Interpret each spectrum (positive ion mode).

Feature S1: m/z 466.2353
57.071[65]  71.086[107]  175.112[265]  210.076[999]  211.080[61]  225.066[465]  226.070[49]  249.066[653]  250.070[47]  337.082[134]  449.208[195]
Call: No confident formula. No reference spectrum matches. Observed at 44.0 min.

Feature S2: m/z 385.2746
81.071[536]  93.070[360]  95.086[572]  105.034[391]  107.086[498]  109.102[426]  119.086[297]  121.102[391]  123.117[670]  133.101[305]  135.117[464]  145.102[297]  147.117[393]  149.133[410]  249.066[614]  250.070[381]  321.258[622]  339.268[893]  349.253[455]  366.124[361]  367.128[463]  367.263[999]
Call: By mass alone: 149.133 C11H17+, 147.117 C11H15+, 145.102 C11H13+, 135.117 C10H15+, 133.101 C10H13+, 123.117 C9H15+, 121.102 C9H13+, 119.086 C9H11+, 109.102 C8H13+, 107.086 C8H11+, 95.086 C7H11+, 93.070 C7H9+. No confident formula. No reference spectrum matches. Observed at 44.0 min.

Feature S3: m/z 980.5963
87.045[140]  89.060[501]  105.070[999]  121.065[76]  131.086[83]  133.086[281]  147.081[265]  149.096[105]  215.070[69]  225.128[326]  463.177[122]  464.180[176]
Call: By mass alone: 149.096 C10H13O+, 133.086 C6H13O3+, 131.086 C10H11+, 121.065 C8H9O+, 105.070 C8H9+. Possible markers: 133.086 (polyethylene glycol unit). No confident formula. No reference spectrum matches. Observed at 44.1 min.

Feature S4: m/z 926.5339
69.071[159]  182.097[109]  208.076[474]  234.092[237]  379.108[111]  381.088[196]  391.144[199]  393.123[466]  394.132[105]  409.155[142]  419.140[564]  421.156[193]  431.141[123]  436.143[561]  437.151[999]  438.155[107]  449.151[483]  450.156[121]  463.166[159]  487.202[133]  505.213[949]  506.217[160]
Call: No confident formula. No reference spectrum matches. Observed at 44.0 min.

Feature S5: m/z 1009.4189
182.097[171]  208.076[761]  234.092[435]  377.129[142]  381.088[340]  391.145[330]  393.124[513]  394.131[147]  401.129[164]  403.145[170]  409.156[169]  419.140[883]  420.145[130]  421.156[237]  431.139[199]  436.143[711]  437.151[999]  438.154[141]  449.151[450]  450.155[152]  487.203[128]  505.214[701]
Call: Possibly a dimer of the ion at 505.214. No confident formula. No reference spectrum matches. Observed at 43.9 min.

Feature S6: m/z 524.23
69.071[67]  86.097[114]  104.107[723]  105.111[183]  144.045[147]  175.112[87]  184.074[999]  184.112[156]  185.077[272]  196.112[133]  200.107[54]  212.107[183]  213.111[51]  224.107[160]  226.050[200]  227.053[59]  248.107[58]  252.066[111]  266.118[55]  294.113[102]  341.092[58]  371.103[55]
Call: By mass alone: 104.107 C5H14NO+, 86.097 C5H12N+. Possible markers: 104.107 (choline). No confident formula. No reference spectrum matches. Observed at 43.9 min.

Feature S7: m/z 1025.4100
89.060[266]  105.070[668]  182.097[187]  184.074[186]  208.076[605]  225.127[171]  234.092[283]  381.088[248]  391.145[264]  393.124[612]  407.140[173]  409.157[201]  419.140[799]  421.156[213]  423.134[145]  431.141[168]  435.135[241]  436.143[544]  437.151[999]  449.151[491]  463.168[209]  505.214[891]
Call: By mass alone: 105.070 C8H9+. No confident formula. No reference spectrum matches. Observed at 44.0 min.

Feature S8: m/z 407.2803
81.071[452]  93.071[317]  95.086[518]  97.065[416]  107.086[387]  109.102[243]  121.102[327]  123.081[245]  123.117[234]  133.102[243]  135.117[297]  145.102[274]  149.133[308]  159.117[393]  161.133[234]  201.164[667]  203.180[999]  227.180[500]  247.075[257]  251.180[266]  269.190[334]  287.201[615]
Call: By mass alone: 161.133 C12H17+, 159.117 C12H15+, 149.133 C11H17+, 145.102 C11H13+, 135.117 C10H15+, 133.102 C10H13+, 123.117 C9H15+, 123.081 C8H11O+, 121.102 C9H13+, 109.102 C8H13+, 107.086 C8H11+, 97.065 C6H9O+. No confident formula. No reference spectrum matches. Observed at 43.9 min.

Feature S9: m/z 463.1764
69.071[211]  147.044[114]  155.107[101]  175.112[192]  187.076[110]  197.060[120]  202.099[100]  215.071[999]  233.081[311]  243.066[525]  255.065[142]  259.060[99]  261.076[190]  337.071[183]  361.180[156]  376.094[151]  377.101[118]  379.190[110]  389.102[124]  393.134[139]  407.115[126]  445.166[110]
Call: By mass alone: 155.107 C9H15O2+. No confident formula. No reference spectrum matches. Observed at 43.9 min.

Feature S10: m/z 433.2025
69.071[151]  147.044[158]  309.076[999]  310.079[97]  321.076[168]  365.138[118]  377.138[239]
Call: No confident formula. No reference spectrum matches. Observed at 43.9 min.

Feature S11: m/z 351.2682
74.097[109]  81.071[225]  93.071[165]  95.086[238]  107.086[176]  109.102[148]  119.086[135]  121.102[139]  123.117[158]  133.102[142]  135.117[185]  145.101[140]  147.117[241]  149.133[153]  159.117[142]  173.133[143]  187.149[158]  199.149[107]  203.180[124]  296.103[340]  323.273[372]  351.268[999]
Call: By mass alone: 173.133 C13H17+, 159.117 C12H15+, 149.133 C11H17+, 147.117 C11H15+, 145.101 C11H13+, 135.117 C10H15+, 133.102 C10H13+, 123.117 C9H15+, 121.102 C9H13+, 119.086 C9H11+, 109.102 C8H13+, 107.086 C8H11+, 95.086 C7H11+. No confident formula. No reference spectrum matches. Observed at 44.1 min.

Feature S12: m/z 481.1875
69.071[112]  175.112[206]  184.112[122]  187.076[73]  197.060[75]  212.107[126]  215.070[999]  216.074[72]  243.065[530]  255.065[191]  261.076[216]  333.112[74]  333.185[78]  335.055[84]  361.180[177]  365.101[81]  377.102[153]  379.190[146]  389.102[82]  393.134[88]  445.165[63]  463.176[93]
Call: No confident formula. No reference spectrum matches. Observed at 43.9 min.

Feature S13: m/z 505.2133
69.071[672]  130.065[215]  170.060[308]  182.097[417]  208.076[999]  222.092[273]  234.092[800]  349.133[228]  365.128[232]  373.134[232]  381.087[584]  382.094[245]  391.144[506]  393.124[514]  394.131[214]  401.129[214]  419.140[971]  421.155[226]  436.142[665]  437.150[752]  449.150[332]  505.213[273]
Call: By mass alone: 130.065 C9H8N+. Possible markers: 130.065 (indole methylene). No confident formula. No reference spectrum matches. Observed at 43.9 min.

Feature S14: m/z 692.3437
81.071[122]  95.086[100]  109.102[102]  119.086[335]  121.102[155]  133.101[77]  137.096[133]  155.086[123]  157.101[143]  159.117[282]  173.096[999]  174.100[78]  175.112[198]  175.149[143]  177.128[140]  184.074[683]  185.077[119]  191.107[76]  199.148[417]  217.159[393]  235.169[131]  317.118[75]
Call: By mass alone: 159.117 C12H15+, 157.101 C12H13+, 155.086 C12H11+, 137.096 C9H13O+, 133.101 C10H13+, 121.102 C9H13+, 119.086 C9H11+, 109.102 C8H13+, 95.086 C7H11+. No confident formula. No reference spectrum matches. Observed at 44.0 min.

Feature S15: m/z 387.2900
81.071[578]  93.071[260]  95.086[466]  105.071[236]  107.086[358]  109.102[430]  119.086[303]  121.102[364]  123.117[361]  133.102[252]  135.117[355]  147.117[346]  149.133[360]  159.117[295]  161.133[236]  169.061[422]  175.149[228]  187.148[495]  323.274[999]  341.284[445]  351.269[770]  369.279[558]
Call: By mass alone: 169.061 C7H9N2O3+, 161.133 C12H17+, 159.117 C12H15+, 149.133 C11H17+, 147.117 C11H15+, 135.117 C10H15+, 133.102 C10H13+, 123.117 C9H15+, 121.102 C9H13+, 119.086 C9H11+, 109.102 C8H13+, 107.086 C8H11+, 105.071 C8H9+. No confident formula. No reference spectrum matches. Observed at 44.0 min.

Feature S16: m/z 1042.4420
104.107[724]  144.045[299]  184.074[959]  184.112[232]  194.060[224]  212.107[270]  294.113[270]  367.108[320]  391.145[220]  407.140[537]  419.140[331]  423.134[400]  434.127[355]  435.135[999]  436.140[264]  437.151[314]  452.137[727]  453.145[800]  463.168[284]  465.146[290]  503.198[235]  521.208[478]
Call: By mass alone: 104.107 C5H14NO+. Possible markers: 104.107 (choline). No confident formula. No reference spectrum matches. Observed at 43.9 min.

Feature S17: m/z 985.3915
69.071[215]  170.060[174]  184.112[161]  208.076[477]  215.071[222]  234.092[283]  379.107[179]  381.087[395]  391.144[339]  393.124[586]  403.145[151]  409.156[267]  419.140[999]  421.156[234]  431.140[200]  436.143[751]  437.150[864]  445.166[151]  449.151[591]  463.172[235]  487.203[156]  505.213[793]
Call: No confident formula. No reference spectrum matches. Observed at 44.0 min.

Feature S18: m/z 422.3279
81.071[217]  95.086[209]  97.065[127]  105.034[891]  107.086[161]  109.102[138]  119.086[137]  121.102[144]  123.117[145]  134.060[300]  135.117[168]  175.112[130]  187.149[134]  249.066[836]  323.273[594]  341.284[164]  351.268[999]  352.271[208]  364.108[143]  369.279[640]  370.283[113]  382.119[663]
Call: By mass alone: 135.117 C10H15+, 123.117 C9H15+, 121.102 C9H13+, 119.086 C9H11+, 109.102 C8H13+, 107.086 C8H11+, 97.065 C6H9O+, 95.086 C7H11+. No confident formula. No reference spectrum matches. Observed at 44.0 min.

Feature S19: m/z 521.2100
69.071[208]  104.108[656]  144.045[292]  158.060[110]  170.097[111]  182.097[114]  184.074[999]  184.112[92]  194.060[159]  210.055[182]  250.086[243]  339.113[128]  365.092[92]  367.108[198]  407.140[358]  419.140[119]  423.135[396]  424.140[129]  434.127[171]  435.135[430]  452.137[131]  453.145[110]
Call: By mass alone: 170.097 C12H12N+, 104.108 C5H14NO+. Possible markers: 104.108 (choline). No confident formula. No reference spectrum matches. Observed at 43.8 min.

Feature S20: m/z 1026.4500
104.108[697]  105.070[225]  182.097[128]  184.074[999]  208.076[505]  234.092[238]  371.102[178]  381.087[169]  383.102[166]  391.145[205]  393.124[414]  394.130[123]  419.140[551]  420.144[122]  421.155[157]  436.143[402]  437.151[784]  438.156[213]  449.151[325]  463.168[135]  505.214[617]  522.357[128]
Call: By mass alone: 105.070 C8H9+, 104.108 C5H14NO+. Possible markers: 104.108 (choline). No confident formula. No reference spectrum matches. Observed at 43.9 min.

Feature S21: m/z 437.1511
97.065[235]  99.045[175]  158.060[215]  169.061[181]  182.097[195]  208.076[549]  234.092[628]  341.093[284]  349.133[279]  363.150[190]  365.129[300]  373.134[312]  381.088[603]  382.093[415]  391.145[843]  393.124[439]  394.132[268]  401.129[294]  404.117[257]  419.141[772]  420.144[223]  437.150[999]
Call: Reads as metal adduct ion. Confidence 0.51. Observed at 44.0 min.

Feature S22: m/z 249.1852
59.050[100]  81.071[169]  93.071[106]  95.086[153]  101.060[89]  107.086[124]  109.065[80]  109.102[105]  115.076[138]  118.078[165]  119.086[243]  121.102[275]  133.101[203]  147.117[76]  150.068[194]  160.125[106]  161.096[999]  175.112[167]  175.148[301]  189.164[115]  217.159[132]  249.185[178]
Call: By mass alone: 147.117 C11H15+, 133.101 C10H13+, 121.102 C9H13+, 119.086 C9H11+, 115.076 C6H11O2+, 109.102 C8H13+, 109.065 C7H9O+, 107.086 C8H11+, 101.060 C5H9O2+, 95.086 C7H11+, 93.071 C7H9+. No confident formula. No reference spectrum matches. Observed at 43.9 min.

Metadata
Organism: Aspergillus terreus
MS platform: Q Exactive
Study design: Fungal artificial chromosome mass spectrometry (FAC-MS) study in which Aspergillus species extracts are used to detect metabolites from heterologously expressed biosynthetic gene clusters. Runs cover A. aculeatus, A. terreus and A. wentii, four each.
Study: FAC-MS A terreus
